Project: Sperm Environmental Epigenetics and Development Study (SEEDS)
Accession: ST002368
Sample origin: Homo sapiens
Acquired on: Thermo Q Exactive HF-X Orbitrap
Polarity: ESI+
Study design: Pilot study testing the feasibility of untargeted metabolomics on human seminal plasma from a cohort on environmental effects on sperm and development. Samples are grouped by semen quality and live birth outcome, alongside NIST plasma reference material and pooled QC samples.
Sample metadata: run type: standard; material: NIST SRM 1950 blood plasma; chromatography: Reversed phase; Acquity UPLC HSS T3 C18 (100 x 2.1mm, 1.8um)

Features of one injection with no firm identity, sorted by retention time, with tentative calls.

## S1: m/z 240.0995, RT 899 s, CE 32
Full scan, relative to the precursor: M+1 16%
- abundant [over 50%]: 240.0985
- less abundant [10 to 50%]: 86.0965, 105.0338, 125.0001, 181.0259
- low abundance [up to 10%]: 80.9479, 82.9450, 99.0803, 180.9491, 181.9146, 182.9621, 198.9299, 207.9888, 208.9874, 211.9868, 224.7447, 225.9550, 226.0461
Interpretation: Ion formula probably C8H19NO5P+.
Structure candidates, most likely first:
- C[N+](C)(C)CCOP(=O)(O)OCCC=O as [M]+: 0.08
- Glycero-3-phosphocholine, C[N+](C)(C)CCOP(=O)([O-])OCC(O)CO as [M+H-H2O]+: 0.07
- not listed: 0.85
Peaks:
- m/z 240.0985 C8H19NO5P+ (precursor)
- m/z 181.0259 C5H10O5P+ loss of C3H9N
- m/z 125.0001 C2H6O4P+
- m/z 105.0338 C7H5O+
- m/z 99.0803 C6H11O+
- m/z 86.0965 C5H12N+

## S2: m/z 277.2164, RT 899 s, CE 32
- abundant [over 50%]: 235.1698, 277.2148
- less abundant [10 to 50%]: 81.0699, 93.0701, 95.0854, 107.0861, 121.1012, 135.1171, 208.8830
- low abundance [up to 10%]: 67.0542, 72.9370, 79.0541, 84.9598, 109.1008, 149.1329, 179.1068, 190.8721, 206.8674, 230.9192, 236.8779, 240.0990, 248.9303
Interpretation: Mass differences fit C3H6 to 235.1698. Small ions: 149.1329 C11H17+, 135.1171 C10H15+, 121.1012 C9H13+, 109.1008 C8H13+, 107.0861 C8H11+, 95.0854 C7H11+, 93.0701 C7H9+, 81.0699 C6H9+, 79.0541 C6H7+, 67.0542 C5H7+. No formula scored well. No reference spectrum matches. The spectrum may be mixed.

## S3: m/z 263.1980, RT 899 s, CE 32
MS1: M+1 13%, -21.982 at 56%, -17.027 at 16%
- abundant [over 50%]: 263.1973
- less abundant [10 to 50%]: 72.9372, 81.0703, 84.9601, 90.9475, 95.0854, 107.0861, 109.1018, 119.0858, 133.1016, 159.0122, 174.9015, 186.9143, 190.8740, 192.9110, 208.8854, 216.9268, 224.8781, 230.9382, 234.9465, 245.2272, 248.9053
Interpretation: Reads as inorganic or metal-containing ion.

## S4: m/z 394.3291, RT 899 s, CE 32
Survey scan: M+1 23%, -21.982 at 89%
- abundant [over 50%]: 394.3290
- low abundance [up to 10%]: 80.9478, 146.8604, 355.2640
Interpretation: The ion is C22H45NNaO3+. Another ion of the same compound would help confirm this.

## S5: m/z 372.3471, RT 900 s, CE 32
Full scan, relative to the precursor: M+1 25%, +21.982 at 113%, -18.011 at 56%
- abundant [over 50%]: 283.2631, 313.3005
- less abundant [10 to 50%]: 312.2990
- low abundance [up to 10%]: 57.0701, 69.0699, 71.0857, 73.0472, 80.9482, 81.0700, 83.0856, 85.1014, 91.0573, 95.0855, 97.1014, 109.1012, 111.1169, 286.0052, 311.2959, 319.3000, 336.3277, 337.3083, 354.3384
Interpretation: The ion is C22H46NO3+.

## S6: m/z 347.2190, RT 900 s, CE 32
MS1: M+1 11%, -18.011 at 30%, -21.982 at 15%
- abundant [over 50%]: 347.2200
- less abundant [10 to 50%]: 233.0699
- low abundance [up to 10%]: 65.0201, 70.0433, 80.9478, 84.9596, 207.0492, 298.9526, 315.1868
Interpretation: Ion formula probably C19H32NaO4+. Another ion of the same compound would help confirm this.

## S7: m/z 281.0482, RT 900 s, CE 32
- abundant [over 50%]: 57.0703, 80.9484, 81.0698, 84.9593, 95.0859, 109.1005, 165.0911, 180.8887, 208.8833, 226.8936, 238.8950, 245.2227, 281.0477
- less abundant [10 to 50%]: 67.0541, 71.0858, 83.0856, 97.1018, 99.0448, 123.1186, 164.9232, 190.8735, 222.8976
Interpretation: Reads as inorganic or metal-containing ion. A better scan would help confirm this. The spectrum may be mixed.

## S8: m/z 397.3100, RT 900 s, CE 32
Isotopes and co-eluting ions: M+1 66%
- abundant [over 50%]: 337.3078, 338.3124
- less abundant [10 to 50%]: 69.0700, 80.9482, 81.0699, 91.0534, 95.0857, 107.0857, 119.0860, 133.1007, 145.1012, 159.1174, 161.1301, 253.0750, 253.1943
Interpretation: Small ions: 159.1174 C12H15+, 145.1012 C11H13+, 119.0860 C9H11+, 107.0857 C8H11+, 95.0857 C7H11+, 81.0699 C6H9+, 69.0700 C5H9+. No formula scored well. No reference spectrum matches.

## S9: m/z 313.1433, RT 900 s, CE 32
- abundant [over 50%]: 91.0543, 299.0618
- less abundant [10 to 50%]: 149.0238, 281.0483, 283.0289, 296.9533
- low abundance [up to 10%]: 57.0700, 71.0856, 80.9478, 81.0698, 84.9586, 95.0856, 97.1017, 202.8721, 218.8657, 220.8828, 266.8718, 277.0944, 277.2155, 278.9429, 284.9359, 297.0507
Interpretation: Small ions: 95.0856 C7H11+, 91.0543 C7H7+, 81.0698 C6H9+, 71.0856 C5H11+, 57.0700 C4H9+. Possible markers: 91.0543 (benzyl or tropylium). No formula scored well. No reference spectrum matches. The spectrum may be mixed.

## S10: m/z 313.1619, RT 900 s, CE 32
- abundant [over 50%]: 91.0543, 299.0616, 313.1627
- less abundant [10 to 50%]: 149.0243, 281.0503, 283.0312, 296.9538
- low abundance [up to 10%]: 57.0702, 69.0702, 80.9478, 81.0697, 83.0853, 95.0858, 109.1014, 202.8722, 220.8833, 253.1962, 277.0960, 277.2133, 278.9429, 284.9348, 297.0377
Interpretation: Small ions: 95.0858 C7H11+, 91.0543 C7H7+, 69.0702 C5H9+, 57.0702 C4H9+. Possible markers: 91.0543 (benzyl or tropylium). No formula scored well. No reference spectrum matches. The spectrum may be mixed.

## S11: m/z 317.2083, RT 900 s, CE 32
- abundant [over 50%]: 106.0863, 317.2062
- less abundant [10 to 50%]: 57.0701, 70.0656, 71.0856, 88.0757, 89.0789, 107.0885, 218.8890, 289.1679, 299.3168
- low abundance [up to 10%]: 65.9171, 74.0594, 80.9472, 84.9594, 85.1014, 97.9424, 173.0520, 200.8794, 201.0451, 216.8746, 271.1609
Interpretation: Small ions: 106.0863 C4H12NO2+, 88.0757 C4H10NO+, 85.1014 C6H13+, 71.0856 C5H11+, 70.0656 C4H8N+, 57.0701 C4H9+. Possible markers: 70.0656 (proline immonium). No formula scored well. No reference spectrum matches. The spectrum may be mixed.

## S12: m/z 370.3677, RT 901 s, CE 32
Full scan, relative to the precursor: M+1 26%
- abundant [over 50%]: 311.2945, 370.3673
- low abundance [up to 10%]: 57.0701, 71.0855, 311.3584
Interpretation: [M]+ of C23H48NO2; probably Choline stearate, CCCCCCCCCCCCCCCCCC(=O)OCC[N+](C)(C)C or a near isomer. Class: Organonitrogen compounds.
Structure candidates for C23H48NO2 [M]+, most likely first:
- Choline stearate, CCCCCCCCCCCCCCCCCC(=O)OCC[N+](C)(C)C: 0.79
- not listed: 0.21
Peaks:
- m/z 370.3673 C23H48NO2+ (precursor)
- m/z 311.2945 C20H39O2+ loss of C3H9N

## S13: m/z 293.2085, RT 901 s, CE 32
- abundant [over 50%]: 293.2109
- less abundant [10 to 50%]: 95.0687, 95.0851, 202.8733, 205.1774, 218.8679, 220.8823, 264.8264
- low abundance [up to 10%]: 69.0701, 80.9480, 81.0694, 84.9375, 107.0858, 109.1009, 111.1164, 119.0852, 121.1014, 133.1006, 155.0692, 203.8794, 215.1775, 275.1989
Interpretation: Small ions: 111.1164 C8H15+, 109.1009 C8H13+, 95.0851 C7H11+, 81.0694 C6H9+, 69.0701 C5H9+. No formula scored well. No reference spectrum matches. The spectrum may be mixed.

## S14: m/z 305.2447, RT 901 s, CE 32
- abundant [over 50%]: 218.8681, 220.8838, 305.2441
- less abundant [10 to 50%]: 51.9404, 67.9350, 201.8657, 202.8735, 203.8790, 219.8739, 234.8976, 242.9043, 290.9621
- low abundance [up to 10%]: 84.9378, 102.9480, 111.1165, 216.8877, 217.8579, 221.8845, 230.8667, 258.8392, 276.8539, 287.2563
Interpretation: Ion formula probably C18H34NaO2+. Another ion of the same compound would help confirm this. Some main peaks are unassigned, so the spectrum may be mixed. The spectrum may be mixed.

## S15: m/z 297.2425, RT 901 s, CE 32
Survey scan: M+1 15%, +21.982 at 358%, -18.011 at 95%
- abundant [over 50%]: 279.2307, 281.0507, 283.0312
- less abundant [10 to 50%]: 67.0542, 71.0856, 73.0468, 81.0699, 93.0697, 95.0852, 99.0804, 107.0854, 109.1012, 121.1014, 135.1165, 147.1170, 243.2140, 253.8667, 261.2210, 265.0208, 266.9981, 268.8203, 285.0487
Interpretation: Ion formula probably C18H33O3+.

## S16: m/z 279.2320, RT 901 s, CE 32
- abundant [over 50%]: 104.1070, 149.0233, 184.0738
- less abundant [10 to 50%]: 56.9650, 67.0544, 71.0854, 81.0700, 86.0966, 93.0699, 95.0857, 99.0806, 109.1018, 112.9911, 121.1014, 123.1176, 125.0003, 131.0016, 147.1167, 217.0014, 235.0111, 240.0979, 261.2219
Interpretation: Small ions: 147.1167 C11H15+, 121.1014 C9H13+, 109.1018 C8H13+, 99.0806 C6H11O+, 95.0857 C7H11+, 93.0699 C7H9+, 86.0966 C5H12N+, 81.0700 C6H9+, 71.0854 C5H11+, 67.0544 C5H7+. No formula scored well. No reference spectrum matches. The spectrum may be mixed.

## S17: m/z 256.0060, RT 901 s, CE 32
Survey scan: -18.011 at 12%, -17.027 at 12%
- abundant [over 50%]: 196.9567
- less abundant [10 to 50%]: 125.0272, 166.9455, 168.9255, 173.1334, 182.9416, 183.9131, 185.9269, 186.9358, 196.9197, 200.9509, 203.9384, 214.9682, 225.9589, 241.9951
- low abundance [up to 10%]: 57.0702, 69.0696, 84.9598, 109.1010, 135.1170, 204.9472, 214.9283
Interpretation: Reads as inorganic or metal-containing ion.

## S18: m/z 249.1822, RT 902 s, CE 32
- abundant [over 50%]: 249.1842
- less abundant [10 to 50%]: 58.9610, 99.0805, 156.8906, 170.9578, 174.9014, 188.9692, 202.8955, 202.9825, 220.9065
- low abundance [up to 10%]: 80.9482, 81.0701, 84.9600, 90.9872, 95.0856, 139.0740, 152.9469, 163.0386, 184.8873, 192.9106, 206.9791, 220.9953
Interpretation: Reads as inorganic or metal-containing ion. The spectrum may be mixed.

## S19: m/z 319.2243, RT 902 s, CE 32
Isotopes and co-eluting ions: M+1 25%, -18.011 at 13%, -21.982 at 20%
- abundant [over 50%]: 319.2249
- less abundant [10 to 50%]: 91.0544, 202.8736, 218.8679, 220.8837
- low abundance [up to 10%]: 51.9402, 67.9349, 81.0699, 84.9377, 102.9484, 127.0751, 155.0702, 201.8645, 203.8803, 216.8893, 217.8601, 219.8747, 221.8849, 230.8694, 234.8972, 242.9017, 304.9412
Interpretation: Ion formula probably C18H32NaO3+. Another ion of the same compound would help confirm this.

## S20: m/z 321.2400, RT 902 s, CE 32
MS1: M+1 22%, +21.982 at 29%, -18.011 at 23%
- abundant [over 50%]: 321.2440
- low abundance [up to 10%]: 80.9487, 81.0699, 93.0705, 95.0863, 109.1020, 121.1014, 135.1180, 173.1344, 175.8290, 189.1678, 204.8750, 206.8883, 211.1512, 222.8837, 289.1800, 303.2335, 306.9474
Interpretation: Small ions: 121.1014 C9H13+, 93.0705 C7H9+, 81.0699 C6H9+. No formula scored well. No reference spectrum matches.

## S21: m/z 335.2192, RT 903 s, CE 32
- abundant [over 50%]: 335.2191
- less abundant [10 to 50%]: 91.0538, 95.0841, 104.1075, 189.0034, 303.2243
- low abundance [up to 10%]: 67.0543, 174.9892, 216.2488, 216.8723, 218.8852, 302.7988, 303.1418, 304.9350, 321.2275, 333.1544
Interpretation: The ion is C18H32NaO4+. Another ion of the same compound would help confirm this. The spectrum may be mixed.

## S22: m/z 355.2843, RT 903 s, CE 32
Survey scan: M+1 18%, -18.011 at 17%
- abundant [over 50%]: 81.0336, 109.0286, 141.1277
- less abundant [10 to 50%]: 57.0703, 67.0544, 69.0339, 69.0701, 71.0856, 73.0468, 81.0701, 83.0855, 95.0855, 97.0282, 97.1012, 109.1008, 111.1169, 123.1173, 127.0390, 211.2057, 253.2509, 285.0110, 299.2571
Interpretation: Ranked ion formulas (unconfirmed): C21H39O4+ 0.87. Top candidate: [M+H]+ of C21H38O4. Assuming C21H39O4+: fragment formulas: 211.2057 C14H27O+, 141.1277 C9H17O+, 127.0390 C6H7O3+, 123.1173 C9H15+, 111.1169 C8H15+, 109.1008 C8H13+, 109.0286 C6H5O2+, 97.1012 C7H13+, 97.0282 C5H5O2+, 95.0855 C7H11+, 83.0855 C6H11+, 81.0701 C6H9+, 81.0336 C5H5O+, 71.0856 C5H11+, 69.0701 C5H9+, 69.0339 C4H5O+, 67.0544 C5H7+, 57.0703 C4H9+. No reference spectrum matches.
